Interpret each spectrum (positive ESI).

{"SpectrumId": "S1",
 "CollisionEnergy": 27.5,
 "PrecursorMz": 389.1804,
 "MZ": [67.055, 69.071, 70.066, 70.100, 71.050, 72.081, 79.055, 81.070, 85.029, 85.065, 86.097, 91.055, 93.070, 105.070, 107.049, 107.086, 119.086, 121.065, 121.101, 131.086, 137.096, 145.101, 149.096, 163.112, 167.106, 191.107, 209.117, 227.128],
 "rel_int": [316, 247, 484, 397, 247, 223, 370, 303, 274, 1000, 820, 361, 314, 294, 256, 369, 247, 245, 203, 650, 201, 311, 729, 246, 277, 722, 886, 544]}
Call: Neutral losses: C6H10O5 to 227.128, C6H12O6 to 209.117. Small ions: 163.112 C11H15O+, 149.096 C10H13O+, 145.101 C11H13+, 137.096 C9H13O+, 131.086 C10H11+, 121.101 C9H13+, 121.065 C8H9O+, 119.086 C9H11+, 107.086 C8H11+, 107.049 C7H7O+, 105.070 C8H9+, 93.070 C7H9+, 91.055 C7H7+, 85.065 C5H9O+, 85.029 C4H5O2+, 81.070 C6H9+, 79.055 C6H7+, 72.081 C4H10N+. Commonly read as 91.055 (benzyl or tropylium), though other structures fit.

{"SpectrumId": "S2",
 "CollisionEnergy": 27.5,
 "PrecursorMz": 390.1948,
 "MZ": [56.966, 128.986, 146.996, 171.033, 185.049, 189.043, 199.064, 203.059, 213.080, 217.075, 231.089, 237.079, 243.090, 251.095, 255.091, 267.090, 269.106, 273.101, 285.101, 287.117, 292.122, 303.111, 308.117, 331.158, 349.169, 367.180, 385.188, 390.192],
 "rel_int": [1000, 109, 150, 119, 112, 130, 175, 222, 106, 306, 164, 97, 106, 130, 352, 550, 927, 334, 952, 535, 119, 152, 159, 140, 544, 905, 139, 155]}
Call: Reads as metal adduct ion. Estimated probability 0.69.

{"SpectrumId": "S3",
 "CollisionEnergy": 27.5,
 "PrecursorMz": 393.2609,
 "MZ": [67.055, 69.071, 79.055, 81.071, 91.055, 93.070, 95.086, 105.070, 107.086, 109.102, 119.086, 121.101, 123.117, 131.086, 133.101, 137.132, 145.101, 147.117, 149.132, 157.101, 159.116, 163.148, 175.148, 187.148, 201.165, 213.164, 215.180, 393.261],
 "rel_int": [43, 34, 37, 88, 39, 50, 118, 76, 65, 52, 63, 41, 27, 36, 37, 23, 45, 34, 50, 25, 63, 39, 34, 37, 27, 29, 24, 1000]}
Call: Small ions: 163.148 C12H19+, 159.116 C12H15+, 157.101 C12H13+, 149.132 C11H17+, 147.117 C11H15+, 145.101 C11H13+, 137.132 C10H17+, 133.101 C10H13+, 131.086 C10H11+, 123.117 C9H15+, 121.101 C9H13+, 119.086 C9H11+, 109.102 C8H13+, 107.086 C8H11+, 105.070 C8H9+, 95.086 C7H11+, 93.070 C7H9+, 91.055 C7H7+, 79.055 C6H7+. Commonly read as 91.055 (benzyl or tropylium), though other structures fit.

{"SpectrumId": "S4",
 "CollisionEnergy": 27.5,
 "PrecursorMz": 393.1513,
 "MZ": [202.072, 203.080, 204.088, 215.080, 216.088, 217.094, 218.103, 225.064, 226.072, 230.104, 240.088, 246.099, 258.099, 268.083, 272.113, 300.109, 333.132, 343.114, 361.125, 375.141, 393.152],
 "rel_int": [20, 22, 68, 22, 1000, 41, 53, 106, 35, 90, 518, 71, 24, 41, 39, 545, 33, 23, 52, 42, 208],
 "ion": ["", "", "C9H10N5O+", "", "C10H10N5O+", "", "C10H12N5O+", "C11H7N5O+•", "", "C11H12N5O+", "C12H10N5O+", "C11H12N5O2+", "", "C13H10N5O2+", "", "C14H14N5O3+", "", "", "C15H17N6O5+", "C16H19N6O5+", "precursor"]}
Call: [M+H]+ of C16H20N6O6; best candidate, uncertain: COC(=O)NC(C(=O)OC)C(O)Cc1c(C)nc2n(C)c3nc[nH]c3c(=O)n12. Estimated probability 0.66.
Possible structures for C16H20N6O6 [M+H]+ (probability): COC(=O)NC(C(=O)OC)C(O)Cc1c(C)nc2n(C)c3nc[nH]c3c(=O)n12, p=0.66; COC(=O)NC(CC(O)c1c(C)nc2n(C)c3nc[nH]c3c(=O)n12)C(=O)OC (in silico), p=0.03; other, p=0.31

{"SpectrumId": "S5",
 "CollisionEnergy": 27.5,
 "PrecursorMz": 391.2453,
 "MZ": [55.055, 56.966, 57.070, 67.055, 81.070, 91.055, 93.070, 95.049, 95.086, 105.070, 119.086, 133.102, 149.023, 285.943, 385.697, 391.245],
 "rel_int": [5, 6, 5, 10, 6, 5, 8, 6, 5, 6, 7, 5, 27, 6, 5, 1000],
 "ion": ["C4H7+", "", "C4H9+", "C5H7+", "C6H9+", "C7H7+", "C7H9+", "C6H7O+", "C7H11+", "C8H9+", "C9H11+", "C10H13+", "C8H5O3+", "", "", "precursor"]}
Call: Tentative composition C21H36NaO5+. Estimated probability 0.84.

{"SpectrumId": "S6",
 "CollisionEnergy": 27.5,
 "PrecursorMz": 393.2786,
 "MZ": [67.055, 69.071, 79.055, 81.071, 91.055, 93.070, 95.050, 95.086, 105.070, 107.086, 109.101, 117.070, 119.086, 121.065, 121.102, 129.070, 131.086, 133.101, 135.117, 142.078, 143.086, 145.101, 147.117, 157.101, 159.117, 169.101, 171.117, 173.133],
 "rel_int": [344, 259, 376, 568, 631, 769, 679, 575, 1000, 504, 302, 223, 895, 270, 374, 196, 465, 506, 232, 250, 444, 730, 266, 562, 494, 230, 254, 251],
 "ion": ["C5H7+", "C5H9+", "C6H7+", "C6H9+", "C7H7+", "C7H9+", "C6H7O+", "C7H11+", "C8H9+", "C8H11+", "C8H13+", "C9H9+", "C9H11+", "C8H9O+", "C9H13+", "C10H9+", "C10H11+", "C10H13+", "C10H15+", "C11H10+•", "C11H11+", "C11H13+", "C11H15+", "C12H13+", "C12H15+", "C13H13+", "C13H15+", "C13H17+"]}
Call: Ion C27H37O2+, likely [M+H]+ of C27H36O2; structure open. Estimated probability 0.74.
Possible structures for C27H36O2 [M+H]+ (probability): 3-hydroxy-10'-apo-alpha-carotenal, CC(C=CC=O)=CC=CC=C(C)C=CC=C(C)C=CC1C(C)=CC(O)CC1(C)C, p=0.37; other, p=0.63

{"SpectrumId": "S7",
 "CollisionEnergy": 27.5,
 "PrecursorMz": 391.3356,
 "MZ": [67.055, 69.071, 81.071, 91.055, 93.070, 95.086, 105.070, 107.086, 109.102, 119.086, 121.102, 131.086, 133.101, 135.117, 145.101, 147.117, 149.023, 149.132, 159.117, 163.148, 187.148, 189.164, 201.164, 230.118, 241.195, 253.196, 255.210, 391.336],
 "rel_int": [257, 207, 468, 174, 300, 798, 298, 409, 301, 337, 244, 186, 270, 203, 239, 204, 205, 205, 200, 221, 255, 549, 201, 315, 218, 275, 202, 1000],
 "ion": ["C5H7+", "C5H9+", "C6H9+", "C7H7+", "C7H9+", "C7H11+", "C8H9+", "C8H11+", "C8H13+", "C9H11+", "C9H13+", "C10H11+", "C10H13+", "C10H15+", "C11H13+", "C11H15+", "", "C11H17+", "C12H15+", "C12H19+", "C14H19+", "C14H21+", "C15H21+", "", "C18H25+", "C19H25+", "C19H27+", "precursor"]}
Call: Tentative composition C29H43+. Estimated probability 0.68.

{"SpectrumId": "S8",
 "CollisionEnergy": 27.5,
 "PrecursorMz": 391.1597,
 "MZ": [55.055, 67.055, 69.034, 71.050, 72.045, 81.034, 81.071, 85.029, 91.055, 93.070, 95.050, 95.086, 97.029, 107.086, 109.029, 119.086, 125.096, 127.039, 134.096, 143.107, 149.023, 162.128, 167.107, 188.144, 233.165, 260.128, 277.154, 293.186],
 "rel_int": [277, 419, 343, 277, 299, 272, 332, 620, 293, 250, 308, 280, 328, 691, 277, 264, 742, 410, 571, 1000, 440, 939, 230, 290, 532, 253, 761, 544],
 "ion": ["C4H7+", "C5H7+", "C4H5O+", "C4H7O+", "", "C5H5O+", "C6H9+", "C4H5O2+", "C7H7+", "C7H9+", "C6H7O+", "C7H11+", "C5H5O2+", "C8H11+", "C6H5O2+", "C9H11+", "C8H13O+", "C6H7O3+", "", "C8H15O2+", "C8H5O3+", "", "C10H15O2+", "", "", "", "", ""]}
Call: Tentative composition C17H27O10+. Estimated probability 0.76.

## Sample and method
Study organism: Sesbania cannabina
Instrument: Q Exactive
Study: Reference metabolome of Sesbania cannabina, several tissues, redundant spectra removed
